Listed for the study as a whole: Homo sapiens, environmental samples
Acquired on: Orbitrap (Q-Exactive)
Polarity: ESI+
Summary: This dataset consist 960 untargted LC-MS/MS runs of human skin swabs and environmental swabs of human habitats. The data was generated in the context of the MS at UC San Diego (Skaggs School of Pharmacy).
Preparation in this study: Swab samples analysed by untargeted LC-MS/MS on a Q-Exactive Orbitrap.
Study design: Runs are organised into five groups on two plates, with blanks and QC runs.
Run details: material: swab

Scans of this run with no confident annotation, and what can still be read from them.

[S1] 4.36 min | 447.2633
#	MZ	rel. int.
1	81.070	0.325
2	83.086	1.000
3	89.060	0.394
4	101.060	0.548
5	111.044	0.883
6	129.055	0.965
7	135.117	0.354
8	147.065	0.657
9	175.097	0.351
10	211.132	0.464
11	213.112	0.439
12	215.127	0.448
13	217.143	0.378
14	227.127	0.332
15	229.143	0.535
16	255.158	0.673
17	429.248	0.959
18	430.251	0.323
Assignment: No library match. Formula: undetermined. Fragments with one fitting formula: 135.117 C10H15+, 111.044 C6H7O2+, 101.060 C5H9O2+, 89.060 C4H9O2+, 83.086 C6H11+, 81.070 C6H9+.

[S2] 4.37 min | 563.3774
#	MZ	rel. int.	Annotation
1	83.086	0.054	C6H11+
2	87.044	0.060	C4H7O2+
3	89.060	0.123	C4H9O2+
4	97.101	0.121	C7H13+
5	107.086	0.042	C8H11+
6	115.075	0.075	C6H11O2+
7	125.096	0.209	C8H13O+
8	129.055	0.044	C6H9O3+
9	133.086	0.068
10	171.101	0.046	C9H15O3+
11	189.112	0.216	C9H17O4+
12	227.127	0.343	C12H19O4+
13	245.138	0.095	C12H21O5+
14	359.169	0.140
15	397.222	0.100
16	415.232	0.344
17	416.235	0.064
18	563.375	1.000	C27H56NaO10+ (precursor)
Assignment: Ion formula probably C27H56NaO10+. Another ion of the same compound would help confirm this.

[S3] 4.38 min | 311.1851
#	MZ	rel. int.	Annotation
1	81.070	0.258	C6H9+
2	83.086	0.236	C6H11+
3	95.086	0.279	C7H11+
4	107.086	0.225	C8H11+
5	109.065	0.234	C7H9O+
6	109.101	0.237	C8H13+
7	121.101	0.245	C9H13+ loss of C8H14O5
8	135.044	0.280	C8H7O2+ loss of C9H20O3
9	153.054	1.000	C8H9O3+ loss of C9H18O2
10	165.091	0.363	C10H13O2+ loss of C7H14O3
11	169.049	0.221	C8H9O4+ loss of C9H18O
12	193.086	0.226	C11H13O3+ loss of C6H14O2
13	225.111	0.595	C12H17O4+ loss of C5H10O
14	237.111	0.494	C13H17O4+ loss of C4H10O
15	255.122	0.748	C13H19O5+ loss of C4H8
16	275.204	0.264
17	293.179	0.231
18	311.185	0.341	C17H27O5+ (precursor)
Assignment: Likely formula C17H26O5 ([M+H]+, ion C17H27O5+).

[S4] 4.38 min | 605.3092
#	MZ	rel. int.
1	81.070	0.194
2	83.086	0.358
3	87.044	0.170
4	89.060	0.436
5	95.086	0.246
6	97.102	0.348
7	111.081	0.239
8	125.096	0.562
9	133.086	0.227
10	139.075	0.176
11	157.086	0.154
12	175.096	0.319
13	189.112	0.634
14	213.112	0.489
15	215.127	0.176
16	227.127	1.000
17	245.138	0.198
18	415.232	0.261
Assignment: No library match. Candidate ion formulas, none certain: C36H45O8+, score 0.45; C29H50O11P+, score 0.11. Fragments with one fitting formula: 111.081 C7H11O+, 97.102 C7H13+, 95.086 C7H11+, 89.060 C4H9O2+, 87.044 C4H7O2+, 83.086 C6H11+, 81.070 C6H9+.

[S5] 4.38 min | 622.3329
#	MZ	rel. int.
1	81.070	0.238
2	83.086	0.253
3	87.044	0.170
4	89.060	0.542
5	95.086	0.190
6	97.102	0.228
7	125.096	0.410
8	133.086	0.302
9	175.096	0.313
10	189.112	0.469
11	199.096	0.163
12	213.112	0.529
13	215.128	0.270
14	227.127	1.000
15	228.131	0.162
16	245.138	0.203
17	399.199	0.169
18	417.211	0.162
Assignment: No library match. Candidate ion formulas, none certain: C31H48N3O10+, score 0.08. Fragments with one fitting formula: 97.102 C7H13+, 95.086 C7H11+, 89.060 C4H9O2+, 87.044 C4H7O2+, 83.086 C6H11+, 81.070 C6H9+.

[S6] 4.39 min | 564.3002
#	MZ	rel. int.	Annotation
1	83.086	0.373	C6H11+
2	87.044	0.180	C4H7O2+
3	89.060	0.412	C4H9O2+
4	97.101	0.374	C7H13+
5	101.060	0.267	C5H9O2+
6	111.044	0.499	C6H7O2+
7	125.096	0.624	C8H13O+
8	129.055	0.531	C6H9O3+
9	133.086	0.253
10	147.065	0.220	C6H11O4+
11	189.112	0.678	C9H17O4+
12	211.132	0.171	C12H19O3+
13	227.127	0.982	C12H19O4+
14	245.138	0.272	C12H21O5+
15	359.169	0.441	C17H27O8+
16	397.221	0.320	C21H33O7+ loss of C5H13NO5
17	415.232	1.000	C21H35O8+ loss of C5H11NO4
18	416.235	0.292
Assignment: Likely formula C26H42O12 ([M+NH4]+, ion C26H46NO12+). Class: Carboxylic acids and derivatives. This scan alone may not settle the call.
Structure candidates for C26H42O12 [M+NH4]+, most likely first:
- O=C(O)CCCCC(=O)OCCCCOC(=O)CCCCC(=O)OCCCCOC(=O)CCCCC(=O)O (in silico) 16%
- other 84%

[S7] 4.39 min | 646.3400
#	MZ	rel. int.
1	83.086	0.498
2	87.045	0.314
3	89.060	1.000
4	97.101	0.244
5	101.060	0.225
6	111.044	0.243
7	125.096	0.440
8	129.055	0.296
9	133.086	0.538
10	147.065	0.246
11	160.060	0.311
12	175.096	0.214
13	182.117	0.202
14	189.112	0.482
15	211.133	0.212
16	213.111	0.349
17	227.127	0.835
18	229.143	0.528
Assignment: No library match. Candidate ion formulas, none certain: C31H52NO13+, score 0.10. Fragments with one fitting formula: 111.044 C6H7O2+, 101.060 C5H9O2+, 97.101 C7H13+, 89.060 C4H9O2+, 87.045 C4H7O2+, 83.086 C6H11+.

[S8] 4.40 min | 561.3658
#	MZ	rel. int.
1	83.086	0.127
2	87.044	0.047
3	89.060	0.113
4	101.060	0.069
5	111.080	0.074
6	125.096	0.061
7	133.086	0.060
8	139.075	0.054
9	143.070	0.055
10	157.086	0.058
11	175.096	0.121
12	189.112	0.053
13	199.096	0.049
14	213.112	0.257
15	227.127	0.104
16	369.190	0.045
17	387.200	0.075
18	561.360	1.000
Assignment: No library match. Formula: undetermined. Fragments with one fitting formula: 101.060 C5H9O2+, 89.060 C4H9O2+, 87.044 C4H7O2+, 83.086 C6H11+.

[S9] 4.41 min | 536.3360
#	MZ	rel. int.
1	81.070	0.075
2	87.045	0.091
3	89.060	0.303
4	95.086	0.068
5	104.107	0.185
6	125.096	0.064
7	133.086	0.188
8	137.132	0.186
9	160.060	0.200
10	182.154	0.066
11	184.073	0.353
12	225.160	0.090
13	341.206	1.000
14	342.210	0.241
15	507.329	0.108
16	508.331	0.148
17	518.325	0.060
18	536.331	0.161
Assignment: Ion formula probably C26H51NO8P+. This scan alone may not settle the call.

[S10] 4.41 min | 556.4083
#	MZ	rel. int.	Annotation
1	81.070	0.054	C6H9+
2	87.045	0.101	C4H7O2+
3	89.060	0.302	C4H9O2+
4	95.086	0.045	C7H11+
5	97.065	0.188	C6H9O+
6	99.081	0.051	C6H11O+
7	101.060	0.059	C5H9O2+
8	115.076	1.000	C6H11O2+
9	116.079	0.075
10	117.091	0.458	C6H13O2+
11	125.096	0.054	C8H13O+
12	131.070	0.095	C6H11O3+
13	133.086	0.178
14	135.080	0.085	C9H11O+
15	173.117	0.048	C9H17O3+
16	175.133	0.190	C9H19O3+
17	177.112	0.047
18	233.174	0.079	C12H25O4+
Assignment: Likely formula C27H54O10 ([M+NH4]+, ion C27H58NO10+). This scan alone may not settle the call.

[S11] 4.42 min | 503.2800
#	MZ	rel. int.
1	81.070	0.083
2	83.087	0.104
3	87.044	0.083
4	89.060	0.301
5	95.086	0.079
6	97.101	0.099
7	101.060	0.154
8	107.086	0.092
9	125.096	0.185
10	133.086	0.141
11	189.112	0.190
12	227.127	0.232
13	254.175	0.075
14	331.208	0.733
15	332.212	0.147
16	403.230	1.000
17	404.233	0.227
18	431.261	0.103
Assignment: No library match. Formula: undetermined. Fragments with one fitting formula: 107.086 C8H11+, 101.060 C5H9O2+, 97.101 C7H13+, 95.086 C7H11+, 89.060 C4H9O2+, 87.044 C4H7O2+, 81.070 C6H9+.

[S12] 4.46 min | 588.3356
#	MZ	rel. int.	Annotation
1	83.086	0.175	C6H11+
2	89.060	0.245	C4H9O2+
3	97.102	0.182	C7H13+
4	107.086	0.159	C8H11+
5	125.096	0.312	C8H13O+
6	133.086	0.125
7	135.080	0.142	C9H11O+
8	139.075	0.198	C8H11O2+
9	153.091	0.161	C9H13O2+
10	156.102	0.265	C8H14NO2+
11	170.117	1.000	C9H16NO2+
12	174.112	0.129	C8H16NO3+
13	175.096	0.125	C8H15O4+
14	189.112	0.232	C9H17O4+
15	213.112	0.310	C11H17O4+
16	227.127	0.587	C12H19O4+
17	400.233	0.288	C20H34NO7+ loss of C9H16O4
18	414.248	0.137	C21H36NO7+ loss of C8H14O4
Assignment: Ion formula probably C29H50NO11+.

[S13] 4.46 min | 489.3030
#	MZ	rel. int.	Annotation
1	87.044	0.016	C4H7O2+
2	89.060	0.051	C4H9O2+
3	101.060	0.033	C5H9O2+
4	111.044	0.059	C6H7O2+
5	128.071	0.023
6	129.055	0.041	C6H9O3+
7	130.086	0.129
8	133.086	0.027
9	135.080	0.025	C9H11O+
10	145.049	0.018	C6H9O4+
11	147.065	0.024	C6H11O4+
12	213.115	0.024
13	215.128	0.133	C11H19O4+
14	227.127	0.028	C12H19O4+
15	229.143	0.017	C12H21O4+
16	429.289	0.083
17	430.290	0.022
18	489.302	1.000	C23H46NaO9+ (precursor)
Assignment: Ion formula probably C23H46NaO9+. Another ion of the same compound would help confirm this.

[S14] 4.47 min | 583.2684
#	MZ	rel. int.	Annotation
1	81.070	0.049	C6H9+
2	83.086	0.050	C6H11+
3	87.044	0.056	C4H7O2+
4	89.060	0.195	C4H9O2+
5	125.096	0.073	C8H13O+
6	131.070	0.049	C6H11O3+
7	133.086	0.114
8	183.063	0.055	C7H12NaO4+
9	189.112	0.049	C9H17O4+
10	197.078	0.056	C8H14NaO4+
11	211.094	0.111	C9H16NaO4+
12	216.123	0.068
13	227.127	0.088	C12H19O4+
14	395.167	0.144	C18H28NaO8+ loss of C9H16O4
15	409.183	0.086	C19H30NaO8+ loss of C8H14O4
16	423.198	0.068	C20H32NaO8+ loss of C7H12O4
17	437.214	0.049	C21H34NaO8+ loss of C6H10O4
18	583.271	1.000	C27H44NaO12+ (precursor)
Assignment: Ion formula probably C27H44NaO12+. Another ion of the same compound would help confirm this.

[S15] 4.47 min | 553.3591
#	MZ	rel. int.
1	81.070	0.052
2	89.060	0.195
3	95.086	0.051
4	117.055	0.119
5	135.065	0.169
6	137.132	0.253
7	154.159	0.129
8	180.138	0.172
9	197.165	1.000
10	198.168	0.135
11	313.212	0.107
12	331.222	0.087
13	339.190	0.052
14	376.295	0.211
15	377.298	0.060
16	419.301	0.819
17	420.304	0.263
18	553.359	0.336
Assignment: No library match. Candidate ion formulas, none certain: C26H54N2O8P+, score 0.10. Fragments with one fitting formula: 154.159 C10H20N+, 137.132 C10H17+, 117.055 C5H9O3+, 95.086 C7H11+, 89.060 C4H9O2+, 81.070 C6H9+.

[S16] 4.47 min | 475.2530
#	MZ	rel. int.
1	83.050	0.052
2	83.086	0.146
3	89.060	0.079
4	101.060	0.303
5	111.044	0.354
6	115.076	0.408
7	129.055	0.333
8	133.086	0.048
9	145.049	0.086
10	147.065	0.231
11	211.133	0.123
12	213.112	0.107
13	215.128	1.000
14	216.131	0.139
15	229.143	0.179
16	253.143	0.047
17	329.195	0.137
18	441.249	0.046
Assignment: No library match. Candidate ion formulas, none certain: C23H39O10+, score 0.87. Under C23H39O10+: peaks explained: 329.195 C17H29O6+, 253.143 C14H21O4+, 229.143 C12H21O4+, 215.128 C11H19O4+, 213.112 C11H17O4+, 211.133 C12H19O3+, 147.065 C6H11O4+, 145.049 C6H9O4+, 129.055 C6H9O3+, 115.076 C6H11O2+, 111.044 C6H7O2+, 101.060 C5H9O2+, 89.060 C4H9O2+, 83.086 C6H11+, 83.050 C5H7O+. Losses from the precursor: C6H10O4 to 329.195.

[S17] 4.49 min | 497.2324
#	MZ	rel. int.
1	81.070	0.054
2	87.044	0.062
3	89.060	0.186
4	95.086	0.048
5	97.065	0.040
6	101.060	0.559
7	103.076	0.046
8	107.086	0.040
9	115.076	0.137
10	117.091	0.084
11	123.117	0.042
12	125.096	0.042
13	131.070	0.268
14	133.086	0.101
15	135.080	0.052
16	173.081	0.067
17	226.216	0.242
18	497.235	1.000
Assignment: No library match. Candidate ion formulas, none certain: C24H37N2O7S+, score 0.10. Fragments with one fitting formula: 123.117 C9H15+, 107.086 C8H11+, 103.076 C5H11O2+, 101.060 C5H9O2+, 97.065 C6H9O+, 95.086 C7H11+, 89.060 C4H9O2+, 87.044 C4H7O2+, 81.070 C6H9+.

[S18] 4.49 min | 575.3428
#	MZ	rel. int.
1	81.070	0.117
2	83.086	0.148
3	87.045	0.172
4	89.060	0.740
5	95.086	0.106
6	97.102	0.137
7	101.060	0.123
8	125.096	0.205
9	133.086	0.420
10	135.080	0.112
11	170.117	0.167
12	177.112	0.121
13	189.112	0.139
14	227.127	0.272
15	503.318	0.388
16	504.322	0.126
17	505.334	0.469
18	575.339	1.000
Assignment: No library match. Formula: undetermined. Fragments with one fitting formula: 101.060 C5H9O2+, 97.102 C7H13+, 95.086 C7H11+, 89.060 C4H9O2+, 87.045 C4H7O2+, 83.086 C6H11+, 81.070 C6H9+.

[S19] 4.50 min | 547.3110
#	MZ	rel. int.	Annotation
1	83.086	0.686	C6H11+
2	89.060	0.552	C4H9O2+
3	97.102	0.632	C7H13+
4	107.086	0.226	C8H11+
5	111.081	0.366	C7H11O+
6	125.096	1.000	C8H13O+
7	133.086	0.307
8	143.070	0.481	C7H11O3+
9	175.096	0.567	C8H15O4+
10	189.112	0.920	C9H17O4+
11	199.096	0.293	C10H15O4+
12	213.112	0.539	C11H17O4+
13	227.127	0.965	C12H19O4+
14	245.138	0.431	C12H21O5+
15	341.196	0.277	C18H29O6+
16	359.206	0.245	C18H31O7+ loss of C9H16O4
17	369.228	0.232	C20H33O6+ loss of C7H14O5
18	511.290	0.265	C27H43O9+ loss of 2 H2O
Assignment: Ion formula probably C27H47O11+.

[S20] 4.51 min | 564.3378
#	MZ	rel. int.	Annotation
1	83.086	0.458	C6H11+
2	87.044	0.312	C4H7O2+
3	89.060	0.873	C4H9O2+
4	97.102	0.465	C7H13+
5	125.096	0.754	C8H13O+
6	133.086	0.520
7	143.070	0.392	C7H11O3+
8	175.097	0.391	C8H15O4+
9	189.112	0.827	C9H17O4+
10	213.112	0.448	C11H17O4+
11	227.127	1.000	C12H19O4+
12	245.138	0.494	C12H21O5+
13	341.195	0.309	C18H29O6+
14	359.206	0.345	C18H31O7+
15	369.228	0.300	C20H33O6+ loss of C7H17NO5
16	387.244	0.247
17	511.289	0.304	C27H43O9+ loss of 2 H2O + NH3
18	529.301	0.343	C27H45O10+ loss of H2O + NH3
Assignment: Ion formula probably C27H50NO11+.

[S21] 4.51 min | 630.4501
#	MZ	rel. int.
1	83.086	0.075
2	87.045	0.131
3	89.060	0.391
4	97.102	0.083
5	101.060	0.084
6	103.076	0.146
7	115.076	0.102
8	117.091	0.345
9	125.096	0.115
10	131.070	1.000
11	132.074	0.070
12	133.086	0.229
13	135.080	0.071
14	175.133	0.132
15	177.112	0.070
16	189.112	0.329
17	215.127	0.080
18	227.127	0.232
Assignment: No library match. Formula: undetermined. Fragments with one fitting formula: 117.091 C6H13O2+, 115.076 C6H11O2+, 103.076 C5H11O2+, 101.060 C5H9O2+, 97.102 C7H13+, 89.060 C4H9O2+, 87.045 C4H7O2+, 83.086 C6H11+.

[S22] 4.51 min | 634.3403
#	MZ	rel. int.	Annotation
1	81.070	0.245	C6H9+
2	83.086	0.212	C6H11+
3	87.045	0.162	C4H7O2+
4	89.060	0.455	C4H9O2+
5	97.102	0.221	C7H13+
6	125.096	0.422	C8H13O+
7	133.086	0.247
8	139.075	0.291	C8H11O2+
9	167.070	0.218	C9H11O3+
10	189.112	0.375	C9H17O4+
11	213.112	0.238	C11H17O4+
12	227.127	1.000	C12H19O4+
13	245.138	0.225	C12H21O5+
14	397.222	0.150	C21H33O7+
15	411.200	0.230	C21H31O8+
16	415.232	0.276	C21H35O8+
17	563.375	0.484
18	581.294	0.190	C30H45O11+ loss of 2 H2O + NH3
Assignment: Ion formula probably C30H52NO13+.

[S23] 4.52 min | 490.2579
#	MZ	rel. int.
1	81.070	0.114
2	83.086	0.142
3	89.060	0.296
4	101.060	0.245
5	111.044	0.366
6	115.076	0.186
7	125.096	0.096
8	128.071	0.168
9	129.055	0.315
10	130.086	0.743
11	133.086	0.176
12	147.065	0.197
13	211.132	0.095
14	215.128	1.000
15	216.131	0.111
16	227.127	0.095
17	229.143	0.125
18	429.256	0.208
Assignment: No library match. Candidate ion formulas, none certain: C22H40N3O7S+, score 0.19. Fragments with one fitting formula: 115.076 C6H11O2+, 111.044 C6H7O2+, 101.060 C5H9O2+, 89.060 C4H9O2+, 83.086 C6H11+, 81.070 C6H9+.

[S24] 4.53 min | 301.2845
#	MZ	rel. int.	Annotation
1	240.232	1.000	C15H30NO+ loss of C2H7NO
2	241.235	0.204
3	301.284	0.116	C17H37N2O2+ (precursor)
Assignment: [M+H]+ of C17H36N2O2; probably lauramidopropyl dimethylamine oxide, CCCCCCCCCCCC(=O)NCCC[N+](C)(C)[O-] or a near isomer. Class: Fatty Acyls.
Structure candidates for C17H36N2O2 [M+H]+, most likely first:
- lauramidopropyl dimethylamine oxide, CCCCCCCCCCCC(=O)NCCC[N+](C)(C)[O-] 76%
- other 24%

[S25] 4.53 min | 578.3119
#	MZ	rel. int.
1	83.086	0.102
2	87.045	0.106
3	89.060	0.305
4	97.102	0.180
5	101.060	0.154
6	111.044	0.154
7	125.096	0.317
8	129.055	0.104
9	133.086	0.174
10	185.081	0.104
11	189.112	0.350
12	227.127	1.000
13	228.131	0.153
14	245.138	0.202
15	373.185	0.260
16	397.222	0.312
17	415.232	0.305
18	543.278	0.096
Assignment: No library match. Formula: undetermined. Fragments with one fitting formula: 111.044 C6H7O2+, 101.060 C5H9O2+, 97.102 C7H13+, 89.060 C4H9O2+, 87.045 C4H7O2+, 83.086 C6H11+.
